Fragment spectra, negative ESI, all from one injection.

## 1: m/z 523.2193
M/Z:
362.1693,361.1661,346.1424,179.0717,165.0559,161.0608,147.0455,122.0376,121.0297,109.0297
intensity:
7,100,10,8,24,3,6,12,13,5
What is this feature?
Tentatively Secoisolariciresinol monoglucoside, COc1cc(CC(CO)C(COC2OC(CO)C(O)C(O)C2O)Cc2ccc(O)c(OC)c2)ccc1O or a related isomer (C26H36O11, [M-H]-). CE 27.5.
Possible structures for C26H36O11 [M-H]- (probability): 0.54 Secoisolariciresinol monoglucoside, COc1cc(CC(CO)C(COC2OC(CO)C(O)C(O)C2O)Cc2ccc(O)c(OC)c2)ccc1O; 0.46 none of these
Assigned peaks: m/z 361.1661 C20H25O6- loss of C6H10O5; m/z 179.0717 C10H11O3-; m/z 165.0559 C9H9O3-; m/z 147.0455 C9H7O2-; m/z 122.0376 C7H6O2-•; m/z 121.0297 C7H5O2-; m/z 109.0297 C6H5O2-

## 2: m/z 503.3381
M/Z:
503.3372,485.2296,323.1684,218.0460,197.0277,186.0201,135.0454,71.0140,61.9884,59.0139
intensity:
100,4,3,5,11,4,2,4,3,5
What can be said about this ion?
Best ion formula, uncertain: C30H47O6-. CE 27.5.

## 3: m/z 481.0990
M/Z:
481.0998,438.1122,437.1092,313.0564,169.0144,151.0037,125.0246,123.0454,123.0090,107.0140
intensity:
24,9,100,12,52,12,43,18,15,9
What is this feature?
Tentatively O=C(O)Cc1cc(OC2OC(COC(=O)c3cc(O)c(O)c(O)c3)C(O)C(O)C2O)ccc1O or a related isomer (C21H22O13, [M-H]-). CE 27.5.
Possible structures for C21H22O13 [M-H]- (probability): 0.13 O=C(O)Cc1cc(OC2OC(COC(=O)c3cc(O)c(O)c(O)c3)C(O)C(O)C2O)ccc1O; 0.87 none of these
Assigned peaks: m/z 481.0998 C21H21O13- precursor; m/z 437.1092 C20H21O11- loss of CO2; m/z 313.0564 C13H13O9- loss of C8H8O4; m/z 169.0144 C7H5O5-; m/z 125.0246 C6H5O3-; m/z 123.0454 C7H7O2-

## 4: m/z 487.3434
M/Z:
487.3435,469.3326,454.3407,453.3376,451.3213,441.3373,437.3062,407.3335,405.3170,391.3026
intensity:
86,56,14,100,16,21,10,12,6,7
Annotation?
The ion is C30H47O5-. CE 27.5.
Assigned peaks: m/z 487.3435 C30H47O5- precursor; m/z 469.3326 C30H45O4- loss of H2O; m/z 451.3213 C30H43O3- loss of 2 H2O; m/z 441.3373 C29H45O3- loss of CH2O2; m/z 437.3062 C29H41O3- loss of CH6O2; m/z 407.3335 C29H43O- loss of CH4O4; m/z 405.3170 C29H41O- loss of CH6O4

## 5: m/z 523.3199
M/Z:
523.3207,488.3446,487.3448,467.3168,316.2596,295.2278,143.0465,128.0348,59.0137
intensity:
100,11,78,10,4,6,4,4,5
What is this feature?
[M+Cl]- of C30H48O5; best candidate, uncertain: Asiatic Acid, CC1CCC2(C(=O)O)CCC3(C)C(=CCC4C5(C)CC(O)C(O)C(C)(CO)C5CCC43C)C2C1C. CE 27.5.
Possible structures for C30H48O5 [M+Cl]- (probability): 0.51 Asiatic Acid, CC1CCC2(C(=O)O)CCC3(C)C(=CCC4C5(C)CC(O)C(O)C(C)(CO)C5CCC43C)C2C1C; 0.17 euscaphic acid, CC1CCC2(C(=O)O)CCC3(C)C(=CCC4C5(C)CC(O)C(O)C(C)(C)C5CCC43C)C2C1(C)O; 0.08 uncaric acid, CC1CCC2(C(=O)O)CCC3(C)C(=CCC4C5(C)CCC(O)C(C)(C)C5C(O)CC43C)C2C1(C)O; 0.04 bayogenin, CC1(C)CCC2(C(=O)O)CCC3(C)C(=CCC4C5(C)CC(O)C(O)C(C)(CO)C5CCC43C)C2C1; 0.20 none of these
Assigned peaks: m/z 523.3207 C30H48ClO5- precursor; m/z 487.3448 C30H47O5- loss of HCl; m/z 295.2278 C18H31O3-; m/z 59.0137 C2H3O2-

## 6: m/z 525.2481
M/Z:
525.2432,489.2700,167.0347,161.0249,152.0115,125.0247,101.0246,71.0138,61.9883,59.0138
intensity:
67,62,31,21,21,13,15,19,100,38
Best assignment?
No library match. Formula: undetermined. Fragments with one fitting formula: 125.0247 C6H5O3-, 101.0246 C4H5O3-, 71.0138 C3H3O2-, 59.0138 C2H3O2-. CE 27.5.

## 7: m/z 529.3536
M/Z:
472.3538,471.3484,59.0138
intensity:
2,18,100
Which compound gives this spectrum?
Likely formula C32H50O6 ([M-H]-, ion C32H49O6-). CE 27.5.
Assigned peaks: m/z 471.3484 C30H47O4- loss of C2H2O2; m/z 59.0138 C2H3O2-

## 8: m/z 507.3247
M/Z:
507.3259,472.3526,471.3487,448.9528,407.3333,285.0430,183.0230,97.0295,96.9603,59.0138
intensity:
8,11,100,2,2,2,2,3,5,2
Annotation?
[M+Cl]- of C30H48O4; best candidate, uncertain: Maslinic acid, CC1(C)CCC2(C(=O)O)CCC3(C)C(=CCC4C5(C)CC(O)C(O)C(C)(C)C5CCC43C)C2C1. CE 27.5.
Possible structures for C30H48O4 [M+Cl]- (probability): 0.54 Maslinic acid, CC1(C)CCC2(C(=O)O)CCC3(C)C(=CCC4C5(C)CC(O)C(O)C(C)(C)C5CCC43C)C2C1; 0.11 Hederagenin, CC1(C)CCC2(C(=O)O)CCC3(C)C(=CCC4C5(C)CCC(O)C(C)(CO)C5CCC43C)C2C1; 0.10 Corosolic acid, CC1CCC2(C(=O)O)CCC3(C)C(=CCC4C5(C)CC(O)C(O)C(C)(C)C5CCC43C)C2C1C; 0.03 24-hydroxyursolic acid, CC1CCC2(C(=O)O)CCC3(C)C(=CCC4C5(C)CCC(O)C(C)(CO)C5CCC43C)C2C1C; 0.22 none of these
Assigned peaks: m/z 507.3259 C30H48ClO4- precursor; m/z 471.3487 C30H47O4- loss of HCl

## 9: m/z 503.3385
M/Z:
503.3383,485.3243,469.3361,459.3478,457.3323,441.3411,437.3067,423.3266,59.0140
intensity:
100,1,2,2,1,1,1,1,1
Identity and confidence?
The ion is C30H47O6-. CE 27.5.
Assigned peaks: m/z 503.3383 C30H47O6- precursor; m/z 459.3478 C29H47O4- loss of CO2; m/z 457.3323 C29H45O4- loss of CH2O2; m/z 437.3067 C29H41O3- loss of CH6O3; m/z 423.3266 C29H43O2- loss of CH4O4; m/z 59.0140 C2H3O2-

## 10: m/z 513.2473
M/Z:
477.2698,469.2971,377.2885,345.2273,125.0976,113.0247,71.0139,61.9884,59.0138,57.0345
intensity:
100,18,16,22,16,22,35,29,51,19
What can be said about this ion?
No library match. Formula: undetermined. Fragments with one fitting formula: 125.0976 C8H13O-, 113.0247 C5H5O3-, 71.0139 C3H3O2-, 59.0138 C2H3O2-, 57.0345 C3H5O-. CE 27.5.

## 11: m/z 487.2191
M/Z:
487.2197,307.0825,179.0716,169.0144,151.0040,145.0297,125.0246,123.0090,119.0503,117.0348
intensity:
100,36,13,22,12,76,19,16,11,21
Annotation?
Best ion formula, uncertain: C23H35O11-. CE 27.5.
Assigned peaks: m/z 487.2197 C23H35O11- precursor; m/z 179.0716 C10H11O3-; m/z 169.0144 C7H5O5-; m/z 145.0297 C9H5O2-; m/z 125.0246 C6H5O3-; m/z 119.0503 C8H7O-; m/z 117.0348 C8H5O-

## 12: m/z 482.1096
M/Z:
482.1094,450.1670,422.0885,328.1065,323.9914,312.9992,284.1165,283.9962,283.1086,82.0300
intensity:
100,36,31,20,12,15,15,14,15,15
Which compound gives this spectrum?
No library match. Formula: undetermined. Mass differences fit C2H4O2 to 422.0885. Fragments with one fitting formula: 82.0300 C4H4NO-. CE 27.5.

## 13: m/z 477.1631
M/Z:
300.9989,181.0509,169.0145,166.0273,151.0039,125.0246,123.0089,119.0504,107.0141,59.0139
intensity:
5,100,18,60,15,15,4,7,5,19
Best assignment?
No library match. Formula candidates: C21H25N4O9-, score 0.32. Fragments with one fitting formula: 125.0246 C6H5O3-, 59.0139 C2H3O2-. CE 27.5.

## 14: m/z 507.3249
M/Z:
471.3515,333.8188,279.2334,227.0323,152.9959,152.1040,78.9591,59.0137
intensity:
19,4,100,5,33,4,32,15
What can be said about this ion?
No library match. Formula candidates: C29H48O5P-, score 0.44. Fragments with one fitting formula: 59.0137 C2H3O2-. CE 27.5.

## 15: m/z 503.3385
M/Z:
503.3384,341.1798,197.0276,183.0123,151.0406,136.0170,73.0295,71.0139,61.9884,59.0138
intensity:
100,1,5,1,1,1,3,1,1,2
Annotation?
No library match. Formula: undetermined. Fragments with one fitting formula: 73.0295 C3H5O2-, 71.0139 C3H3O2-, 59.0138 C2H3O2-. CE 27.5.

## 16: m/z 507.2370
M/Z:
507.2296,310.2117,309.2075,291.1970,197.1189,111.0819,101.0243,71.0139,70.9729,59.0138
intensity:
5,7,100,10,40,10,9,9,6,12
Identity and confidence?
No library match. Formula: undetermined. Fragments with one fitting formula: 111.0819 C7H11O-, 101.0243 C4H5O3-, 71.0139 C3H3O2-, 59.0138 C2H3O2-. CE 27.5.

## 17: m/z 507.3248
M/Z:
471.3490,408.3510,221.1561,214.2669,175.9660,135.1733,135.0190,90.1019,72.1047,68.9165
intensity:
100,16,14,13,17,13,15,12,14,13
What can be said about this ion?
[M+Cl]- of C30H48O4; best candidate, uncertain: Maslinic acid, CC1(C)CCC2(C(=O)O)CCC3(C)C(=CCC4C5(C)CC(O)C(O)C(C)(C)C5CCC43C)C2C1. Likely class: Prenol lipids. CE 27.5.
Possible structures for C30H48O4 [M+Cl]- (probability): 0.53 Maslinic acid, CC1(C)CCC2(C(=O)O)CCC3(C)C(=CCC4C5(C)CC(O)C(O)C(C)(C)C5CCC43C)C2C1; 0.05 Hederagenin, CC1(C)CCC2(C(=O)O)CCC3(C)C(=CCC4C5(C)CCC(O)C(C)(CO)C5CCC43C)C2C1; 0.04 Corosolic acid, CC1CCC2(C(=O)O)CCC3(C)C(=CCC4C5(C)CC(O)C(O)C(C)(C)C5CCC43C)C2C1C; 0.38 none of these
Assigned peaks: m/z 471.3490 C30H47O4- loss of HCl; m/z 221.1561 C14H21O2-

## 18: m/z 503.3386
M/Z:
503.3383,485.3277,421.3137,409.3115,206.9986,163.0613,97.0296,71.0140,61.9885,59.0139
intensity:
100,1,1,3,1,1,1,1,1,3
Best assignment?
Best ion formula, uncertain: C30H47O6-. CE 27.5.
Assigned peaks: m/z 503.3383 C30H47O6- precursor; m/z 485.3277 C30H45O5- loss of H2O; m/z 409.3115 C28H41O2- loss of C2H6O4; m/z 163.0613 C6H11O5-; m/z 97.0296 C5H5O2-; m/z 71.0140 C3H3O2-; m/z 59.0139 C2H3O2-

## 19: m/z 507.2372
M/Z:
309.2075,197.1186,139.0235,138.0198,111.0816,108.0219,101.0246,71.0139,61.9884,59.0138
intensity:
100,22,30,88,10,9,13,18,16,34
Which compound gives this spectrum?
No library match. Formula: undetermined. Fragments with one fitting formula: 111.0816 C7H11O-, 101.0246 C4H5O3-, 71.0139 C3H3O2-, 59.0138 C2H3O2-. CE 27.5.

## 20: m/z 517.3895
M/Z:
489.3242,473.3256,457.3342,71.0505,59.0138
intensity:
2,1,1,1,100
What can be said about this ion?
Best ion formula, uncertain: C32H53O5-. CE 27.5.
Assigned peaks: m/z 59.0138 C2H3O2-

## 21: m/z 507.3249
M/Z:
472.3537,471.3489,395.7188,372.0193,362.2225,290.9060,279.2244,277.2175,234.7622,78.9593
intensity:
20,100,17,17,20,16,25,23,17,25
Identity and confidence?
Likely formula C30H48O4 ([M+Cl]-, ion C30H48ClO4-). CE 27.5.
Possible structures for C30H48O4 [M+Cl]- (probability): 0.30 Maslinic acid, CC1(C)CCC2(C(=O)O)CCC3(C)C(=CCC4C5(C)CC(O)C(O)C(C)(C)C5CCC43C)C2C1; 0.10 Hederagenin, CC1(C)CCC2(C(=O)O)CCC3(C)C(=CCC4C5(C)CCC(O)C(C)(CO)C5CCC43C)C2C1; 0.08 Corosolic acid, CC1CCC2(C(=O)O)CCC3(C)C(=CCC4C5(C)CC(O)C(O)C(C)(C)C5CCC43C)C2C1C; 0.52 none of these
Assigned peaks: m/z 471.3489 C30H47O4- loss of HCl; m/z 277.2175 C18H29O2-; m/z 78.9593 CClO2-

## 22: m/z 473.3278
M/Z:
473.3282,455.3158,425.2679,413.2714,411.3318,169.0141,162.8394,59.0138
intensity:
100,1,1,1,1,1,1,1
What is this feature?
The ion is C29H45O5-. CE 27.5.

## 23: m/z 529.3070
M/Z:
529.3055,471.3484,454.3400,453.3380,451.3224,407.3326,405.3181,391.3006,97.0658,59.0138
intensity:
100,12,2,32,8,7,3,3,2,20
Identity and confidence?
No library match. Formula: undetermined. Fragments with one fitting formula: 97.0658 C6H9O-, 59.0138 C2H3O2-. CE 27.5.

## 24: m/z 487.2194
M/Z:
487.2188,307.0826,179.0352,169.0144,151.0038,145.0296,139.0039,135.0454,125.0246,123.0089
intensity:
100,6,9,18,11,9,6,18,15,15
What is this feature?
Best ion formula, uncertain: C23H35O11-. CE 27.5.
Assigned peaks: m/z 487.2188 C23H35O11- precursor; m/z 179.0352 C9H7O4-; m/z 169.0144 C7H5O5-; m/z 145.0296 C9H5O2-; m/z 135.0454 C8H7O2-; m/z 125.0246 C6H5O3-

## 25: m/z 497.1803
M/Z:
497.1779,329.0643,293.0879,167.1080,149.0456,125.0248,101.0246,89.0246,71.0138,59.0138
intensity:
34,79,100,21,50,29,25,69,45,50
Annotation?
Best ion formula, uncertain: C21H34ClO11-. CE 27.5.
Assigned peaks: m/z 497.1779 C21H34ClO11- precursor; m/z 329.0643 C11H18ClO9- loss of C10H16O2; m/z 293.0879 C11H17O9-; m/z 167.1080 C10H15O2-; m/z 149.0456 C5H9O5-; m/z 125.0248 C6H5O3-; m/z 101.0246 C4H5O3-; m/z 89.0246 C3H5O3-; m/z 71.0138 C3H3O2-; m/z 59.0138 C2H3O2-

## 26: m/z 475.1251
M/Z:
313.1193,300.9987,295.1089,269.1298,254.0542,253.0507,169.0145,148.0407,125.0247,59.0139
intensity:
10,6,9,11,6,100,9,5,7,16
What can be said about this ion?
Best ion formula, uncertain: C23H23O11-. CE 27.5.
Assigned peaks: m/z 253.0507 C15H9O4-; m/z 169.0145 C7H5O5-; m/z 125.0247 C6H5O3-; m/z 59.0139 C2H3O2-

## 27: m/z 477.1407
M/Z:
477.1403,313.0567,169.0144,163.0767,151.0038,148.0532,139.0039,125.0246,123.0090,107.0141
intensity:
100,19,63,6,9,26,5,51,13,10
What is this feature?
Tentatively C=CCc1ccc(OC2OC(COC(=O)c3cc(O)c(O)c(O)c3)C(O)C(O)C2O)c(OC)c1 or a related isomer (C23H26O11, [M-H]-). Likely class: Organooxygen compounds. CE 27.5.
Possible structures for C23H26O11 [M-H]- (probability): 0.40 C=CCc1ccc(OC2OC(COC(=O)c3cc(O)c(O)c(O)c3)C(O)C(O)C2O)c(OC)c1; 0.60 none of these
Assigned peaks: m/z 477.1403 C23H25O11- precursor; m/z 313.0567 C13H13O9- loss of C10H12O2; m/z 169.0144 C7H5O5-; m/z 163.0767 C10H11O2-; m/z 148.0532 C9H8O2-•; m/z 125.0246 C6H5O3-

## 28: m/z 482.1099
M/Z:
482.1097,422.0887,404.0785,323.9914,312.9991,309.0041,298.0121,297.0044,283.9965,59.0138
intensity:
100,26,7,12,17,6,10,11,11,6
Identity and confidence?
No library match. Formula: undetermined. Mass differences fit C2H4O2 to 422.0887. Fragments with one fitting formula: 59.0138 C2H3O2-. CE 27.5.

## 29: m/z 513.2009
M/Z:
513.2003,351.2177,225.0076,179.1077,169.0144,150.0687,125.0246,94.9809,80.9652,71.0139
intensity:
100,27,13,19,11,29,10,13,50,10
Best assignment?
Tentatively the lipid SQDG 12:0 (C21H38O12S, [M-H]-). CE 27.5.
Assigned peaks: m/z 513.2003 C21H37O12S- precursor; m/z 351.2177 C20H31O5- loss of CH6O7S; m/z 225.0076 C6H9O7S-; m/z 179.1077 C11H15O2-; m/z 169.0144 C7H5O5-; m/z 150.0687 C9H10O2-•; m/z 125.0246 C6H5O3-; m/z 94.9809 CH3O3S-; m/z 80.9652 HO3S-; m/z 71.0139 C3H3O2-

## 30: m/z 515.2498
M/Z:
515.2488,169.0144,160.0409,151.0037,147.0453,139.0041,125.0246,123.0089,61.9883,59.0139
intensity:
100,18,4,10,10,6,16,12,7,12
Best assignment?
Best ion formula, uncertain: C25H39O11-. CE 27.5.
Assigned peaks: m/z 515.2488 C25H39O11- precursor; m/z 169.0144 C7H5O5-; m/z 147.0453 C9H7O2-; m/z 125.0246 C6H5O3-; m/z 59.0139 C2H3O2-

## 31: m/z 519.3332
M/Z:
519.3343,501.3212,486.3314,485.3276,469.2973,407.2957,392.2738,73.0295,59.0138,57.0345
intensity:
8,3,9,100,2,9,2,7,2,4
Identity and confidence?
Likely formula C30H48O7 ([M-H]-, ion C30H47O7-). CE 27.5.

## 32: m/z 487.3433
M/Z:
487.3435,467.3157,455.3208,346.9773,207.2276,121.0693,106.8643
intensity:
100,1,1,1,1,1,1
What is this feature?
Best ion formula, uncertain: C30H47O5-. CE 27.5.

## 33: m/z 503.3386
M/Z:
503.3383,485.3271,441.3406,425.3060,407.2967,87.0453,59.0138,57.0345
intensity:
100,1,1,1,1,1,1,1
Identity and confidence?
Best ion formula, uncertain: C30H47O6-. CE 27.5.
Assigned peaks: m/z 503.3383 C30H47O6- precursor; m/z 485.3271 C30H45O5- loss of H2O; m/z 425.3060 C28H41O3- loss of C2H6O3; m/z 407.2967 C28H39O2- loss of C2H8O4; m/z 87.0453 C4H7O2-; m/z 59.0138 C2H3O2-; m/z 57.0345 C3H5O-

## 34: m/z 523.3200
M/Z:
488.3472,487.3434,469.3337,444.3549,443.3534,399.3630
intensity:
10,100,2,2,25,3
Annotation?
[M+Cl]- of C30H48O5; best candidate, uncertain: Asiatic Acid, CC1CCC2(C(=O)O)CCC3(C)C(=CCC4C5(C)CC(O)C(O)C(C)(CO)C5CCC43C)C2C1C. CE 27.5.
Possible structures for C30H48O5 [M+Cl]- (probability): 0.51 Asiatic Acid, CC1CCC2(C(=O)O)CCC3(C)C(=CCC4C5(C)CC(O)C(O)C(C)(CO)C5CCC43C)C2C1C; 0.17 euscaphic acid, CC1CCC2(C(=O)O)CCC3(C)C(=CCC4C5(C)CC(O)C(O)C(C)(C)C5CCC43C)C2C1(C)O; 0.08 uncaric acid, CC1CCC2(C(=O)O)CCC3(C)C(=CCC4C5(C)CCC(O)C(C)(C)C5C(O)CC43C)C2C1(C)O; 0.04 bayogenin, CC1(C)CCC2(C(=O)O)CCC3(C)C(=CCC4C5(C)CC(O)C(O)C(C)(CO)C5CCC43C)C2C1; 0.20 none of these
Assigned peaks: m/z 487.3434 C30H47O5- loss of HCl; m/z 443.3534 C29H47O3- loss of CHClO2

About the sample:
Study organism: Punica granatum
Instrument: Q Exactive
Title: Reference metabolome of Punica granatum, several tissues, redundant spectra removed
